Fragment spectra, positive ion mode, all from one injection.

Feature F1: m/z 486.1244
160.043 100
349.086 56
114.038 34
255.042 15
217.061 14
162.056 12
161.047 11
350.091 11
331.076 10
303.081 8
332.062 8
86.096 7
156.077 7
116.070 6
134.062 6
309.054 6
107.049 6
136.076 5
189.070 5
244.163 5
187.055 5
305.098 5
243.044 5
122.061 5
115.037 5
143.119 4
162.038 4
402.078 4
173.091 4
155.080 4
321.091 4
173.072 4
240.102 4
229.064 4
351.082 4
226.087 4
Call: Small ions: 156.077 C6H10N3O2+, 136.076 C8H10NO+, 86.096 C5H12N+. Observed at 183 s.

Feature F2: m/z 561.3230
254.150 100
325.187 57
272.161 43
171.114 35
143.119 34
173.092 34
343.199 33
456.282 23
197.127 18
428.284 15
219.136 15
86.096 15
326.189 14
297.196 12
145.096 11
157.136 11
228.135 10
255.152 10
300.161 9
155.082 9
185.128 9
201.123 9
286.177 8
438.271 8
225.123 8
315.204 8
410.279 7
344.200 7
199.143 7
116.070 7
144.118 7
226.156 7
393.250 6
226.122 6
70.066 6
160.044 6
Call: Fragments: 456.282 C21H38N5O6+, 272.161 C12H22N3O4+, 254.150 C12H20N3O3+, 219.136 C10H15N6+, 173.092 C7H13N2O3+, 143.119 C7H15N2O+. Best ion formula, uncertain: C24H45N6O9+. (p = 0.69). Observed at 188 s.

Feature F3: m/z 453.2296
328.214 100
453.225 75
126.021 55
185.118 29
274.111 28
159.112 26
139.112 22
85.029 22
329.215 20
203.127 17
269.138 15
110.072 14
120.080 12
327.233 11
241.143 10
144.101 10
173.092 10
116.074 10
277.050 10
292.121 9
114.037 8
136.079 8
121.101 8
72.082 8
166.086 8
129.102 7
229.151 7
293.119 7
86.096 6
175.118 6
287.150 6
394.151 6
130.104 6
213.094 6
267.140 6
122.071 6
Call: Small ions: 173.092 C7H13N2O3+, 166.086 C9H12NO2+, 139.112 C9H15O+, 129.102 C6H13N2O+, 122.071 C6H8N3+, 121.101 C9H13+, 120.080 C8H10N+, 85.029 C4H5O2+. Observed at 188 s.

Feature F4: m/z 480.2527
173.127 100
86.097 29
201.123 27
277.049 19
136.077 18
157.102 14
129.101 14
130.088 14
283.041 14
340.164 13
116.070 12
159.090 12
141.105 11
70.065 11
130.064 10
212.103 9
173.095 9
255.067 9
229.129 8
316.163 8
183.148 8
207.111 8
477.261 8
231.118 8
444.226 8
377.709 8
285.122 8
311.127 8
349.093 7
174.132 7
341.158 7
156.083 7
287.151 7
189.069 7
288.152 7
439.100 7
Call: Small ions: 116.070 C5H10NO2+, 70.065 C4H8N+. Observed at 190 s.

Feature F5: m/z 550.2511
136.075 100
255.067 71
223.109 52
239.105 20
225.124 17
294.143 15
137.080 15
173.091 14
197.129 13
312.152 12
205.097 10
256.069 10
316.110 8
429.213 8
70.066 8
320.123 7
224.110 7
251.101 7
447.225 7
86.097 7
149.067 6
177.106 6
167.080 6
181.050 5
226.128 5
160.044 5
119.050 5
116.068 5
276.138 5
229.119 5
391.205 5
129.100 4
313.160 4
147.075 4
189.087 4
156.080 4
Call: Main product ions: 223.109 C11H15N2O3+, 136.075 C8H10NO+. Likely formula C25H35N5O9 ([M+H]+, ion C25H36N5O9+). (p = 0.78). Observed at 191 s.

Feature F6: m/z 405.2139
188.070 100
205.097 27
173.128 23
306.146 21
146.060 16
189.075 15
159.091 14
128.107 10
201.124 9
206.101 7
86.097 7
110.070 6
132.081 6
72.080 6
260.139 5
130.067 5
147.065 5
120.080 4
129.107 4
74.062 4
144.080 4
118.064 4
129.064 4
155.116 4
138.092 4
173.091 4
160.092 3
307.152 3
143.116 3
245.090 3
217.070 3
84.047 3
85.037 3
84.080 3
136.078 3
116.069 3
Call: Likely CC(C)C(N)C(=O)NC(C(=O)NC(Cc1c[nH]c2ccccc12)C(=O)O)C(C)O or a close isomer (C20H28N4O5, [M+H]+). Likely class: Polypeptides. (p = 0.73). Observed at 191 s.
Chance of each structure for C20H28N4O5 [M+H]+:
CC(C)C(N)C(=O)NC(C(=O)NC(Cc1c[nH]c2ccccc12)C(=O)O)C(C)O: 0.73
something else: 0.27

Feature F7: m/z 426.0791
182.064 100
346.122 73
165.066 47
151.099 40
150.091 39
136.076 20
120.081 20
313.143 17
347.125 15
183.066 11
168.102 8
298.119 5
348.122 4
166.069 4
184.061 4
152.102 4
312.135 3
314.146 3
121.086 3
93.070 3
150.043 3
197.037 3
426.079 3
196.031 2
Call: Peaks explained: 346.122 C17H20N3O3S+, 182.064 C9H12NOS+, 165.066 C8H9N2O2+, 150.091 C9H12NO+. Likely formula C17H19N3O6S2 ([M+H]+, ion C17H20N3O6S2+). (p = 0.75). Observed at 192 s.

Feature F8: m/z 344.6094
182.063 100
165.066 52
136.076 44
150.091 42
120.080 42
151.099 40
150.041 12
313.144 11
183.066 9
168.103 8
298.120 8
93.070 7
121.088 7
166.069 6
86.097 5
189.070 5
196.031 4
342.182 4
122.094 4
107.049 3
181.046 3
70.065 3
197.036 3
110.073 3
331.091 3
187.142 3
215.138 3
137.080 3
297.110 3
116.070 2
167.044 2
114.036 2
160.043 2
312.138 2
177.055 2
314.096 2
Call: Small ions: 136.076 C8H10NO+, 120.080 C8H10N+, 93.070 C7H9+, 86.097 C5H12N+. Observed at 193 s.

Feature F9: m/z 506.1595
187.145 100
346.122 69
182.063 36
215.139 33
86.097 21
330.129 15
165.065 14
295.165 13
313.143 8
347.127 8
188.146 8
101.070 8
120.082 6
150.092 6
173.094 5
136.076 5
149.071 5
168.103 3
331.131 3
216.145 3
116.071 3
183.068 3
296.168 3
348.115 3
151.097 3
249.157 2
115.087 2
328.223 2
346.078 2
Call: Fragments: 346.122 C17H20N3O3S+, 330.129 C13H20N3O7+, 215.139 C10H19N2O3+, 187.145 C9H19N2O2+, 182.063 C9H12NOS+, 86.097 C5H12N+. Best ion formula, uncertain: C23H28N3O8S+. (p = 0.55). Observed at 196 s.

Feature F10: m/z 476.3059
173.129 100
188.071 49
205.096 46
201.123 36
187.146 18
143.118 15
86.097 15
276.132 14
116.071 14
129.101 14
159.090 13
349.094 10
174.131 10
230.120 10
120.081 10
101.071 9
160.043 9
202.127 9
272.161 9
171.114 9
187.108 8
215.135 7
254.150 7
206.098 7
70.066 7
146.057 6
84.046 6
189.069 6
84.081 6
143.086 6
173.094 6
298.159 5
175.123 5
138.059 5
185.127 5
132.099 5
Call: Best ion formula, uncertain: C20H46NO11+. A better scan would help confirm this. Some main peaks are unassigned, so the spectrum may be mixed. Observed at 197 s.

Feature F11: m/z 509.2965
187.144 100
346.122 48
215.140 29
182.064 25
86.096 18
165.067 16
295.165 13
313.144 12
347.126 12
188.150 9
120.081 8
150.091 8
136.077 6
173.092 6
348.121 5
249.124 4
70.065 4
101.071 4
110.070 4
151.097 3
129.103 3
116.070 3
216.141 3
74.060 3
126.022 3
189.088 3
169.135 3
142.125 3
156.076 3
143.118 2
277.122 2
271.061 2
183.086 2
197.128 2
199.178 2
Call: Fragments: 295.165 C15H23N2O4+, 215.140 C10H19N2O3+, 187.144 C9H19N2O2+, 150.091 C9H12NO+, 120.081 C8H10N+, 86.096 C5H12N+. Likely formula C25H40N4O7 ([M+H]+, ion C25H41N4O7+). (p = 0.88). Observed at 197 s.

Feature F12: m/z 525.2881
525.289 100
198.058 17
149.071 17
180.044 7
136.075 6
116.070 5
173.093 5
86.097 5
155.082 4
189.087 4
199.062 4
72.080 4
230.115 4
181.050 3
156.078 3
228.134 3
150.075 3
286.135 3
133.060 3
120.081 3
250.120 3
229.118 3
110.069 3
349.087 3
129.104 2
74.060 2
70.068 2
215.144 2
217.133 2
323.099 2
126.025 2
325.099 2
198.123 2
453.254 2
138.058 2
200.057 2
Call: Small ions: 173.093 C7H13N2O3+, 155.082 C7H11N2O2+, 136.075 C8H10NO+, 120.081 C8H10N+, 86.097 C5H12N+, 74.060 C3H8NO+. Observed at 202 s.

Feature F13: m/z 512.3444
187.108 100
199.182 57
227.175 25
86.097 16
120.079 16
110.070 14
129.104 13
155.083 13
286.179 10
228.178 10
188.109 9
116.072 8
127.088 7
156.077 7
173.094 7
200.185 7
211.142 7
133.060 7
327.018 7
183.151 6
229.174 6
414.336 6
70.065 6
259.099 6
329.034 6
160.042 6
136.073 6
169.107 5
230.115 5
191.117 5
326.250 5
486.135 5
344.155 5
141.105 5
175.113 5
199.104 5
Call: Main product ions: 227.175 C12H23N2O2+, 191.117 C11H15N2O+, 187.108 C8H15N2O3+, 156.077 C6H10N3O2+, 86.097 C5H12N+, 70.065 C4H8N+. Best ion formula, uncertain: C25H46N5O6+. (p = 0.54). Observed at 203 s.

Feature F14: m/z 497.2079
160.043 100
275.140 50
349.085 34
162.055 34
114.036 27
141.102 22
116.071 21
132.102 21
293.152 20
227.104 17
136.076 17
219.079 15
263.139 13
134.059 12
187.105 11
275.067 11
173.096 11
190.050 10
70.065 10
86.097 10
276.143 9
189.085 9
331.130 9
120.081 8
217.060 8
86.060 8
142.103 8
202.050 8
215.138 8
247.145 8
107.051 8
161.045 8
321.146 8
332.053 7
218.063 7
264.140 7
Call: Small ions: 141.102 C7H13N2O+, 136.076 C8H10NO+, 132.102 C6H14NO2+, 120.081 C8H10N+, 86.060 C4H8NO+, 70.065 C4H8N+. Observed at 207 s.

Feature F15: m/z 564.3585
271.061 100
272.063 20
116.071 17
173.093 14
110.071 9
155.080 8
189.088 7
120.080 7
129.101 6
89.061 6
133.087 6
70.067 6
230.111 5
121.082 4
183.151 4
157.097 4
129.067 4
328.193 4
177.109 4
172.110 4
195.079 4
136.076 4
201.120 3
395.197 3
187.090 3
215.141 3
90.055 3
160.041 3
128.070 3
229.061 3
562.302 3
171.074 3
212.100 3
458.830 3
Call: Composition C24H54NO13+; not identified further. A better scan would help confirm this. Observed at 208 s.

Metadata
Sample origin: Acinonyx jubatus
Mass spectrometer: maXis
Treatment: beef-only diet
Extract: 50% methanol
Method: C18 UHPLC, maXis Q-TOF, positive mode
Material: feces
Project: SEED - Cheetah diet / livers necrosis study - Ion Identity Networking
Tags: cheetah, liver, diet, food, fecal
Repository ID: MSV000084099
